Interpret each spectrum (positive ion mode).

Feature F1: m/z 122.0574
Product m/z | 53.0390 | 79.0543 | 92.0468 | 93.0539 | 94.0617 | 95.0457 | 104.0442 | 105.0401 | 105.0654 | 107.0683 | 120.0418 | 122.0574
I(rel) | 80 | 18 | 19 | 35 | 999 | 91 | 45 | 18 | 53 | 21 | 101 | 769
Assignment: Neutral losses: CO to 94.0617. RT 7.2 min.

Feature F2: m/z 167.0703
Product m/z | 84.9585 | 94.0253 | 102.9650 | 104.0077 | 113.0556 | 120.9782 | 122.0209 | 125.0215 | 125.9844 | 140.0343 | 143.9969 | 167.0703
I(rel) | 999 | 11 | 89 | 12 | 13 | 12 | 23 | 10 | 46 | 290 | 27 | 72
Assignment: Ion formula probably C9H11O3+. The call may need more than this one scan. Some main peaks are unassigned, so the spectrum may be mixed. RT 7.2 min.

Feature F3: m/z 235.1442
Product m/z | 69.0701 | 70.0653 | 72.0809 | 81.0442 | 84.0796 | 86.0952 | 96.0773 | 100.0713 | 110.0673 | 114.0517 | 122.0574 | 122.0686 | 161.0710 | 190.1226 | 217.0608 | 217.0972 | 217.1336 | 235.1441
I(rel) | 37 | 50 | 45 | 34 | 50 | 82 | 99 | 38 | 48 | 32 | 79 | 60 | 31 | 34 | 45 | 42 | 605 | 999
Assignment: Ion formula probably C13H19N2O2+. RT 7.2 min.
Assigned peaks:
69.0701 C5H9+
70.0653 C4H8N+
72.0809 C4H10N+
81.0442 C4H5N2+
84.0796 C5H10N+
86.0952 C5H12N+
161.0710 C9H9N2O+ (loss of C4H10O)
190.1226 C12H16NO+ (loss of CH3NO)
217.1336 C13H17N2O+ (loss of H2O)
235.1441 precursor

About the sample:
Organism: Caenorhabditis elegans
Instrument: Q Exactive HF
Study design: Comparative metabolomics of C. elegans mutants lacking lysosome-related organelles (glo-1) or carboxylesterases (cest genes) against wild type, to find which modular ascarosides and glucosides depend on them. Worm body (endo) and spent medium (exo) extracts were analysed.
Genotype: cest-33 mutant
Material: spent medium (exo-metabolome)
Method: positive ion mode
Project: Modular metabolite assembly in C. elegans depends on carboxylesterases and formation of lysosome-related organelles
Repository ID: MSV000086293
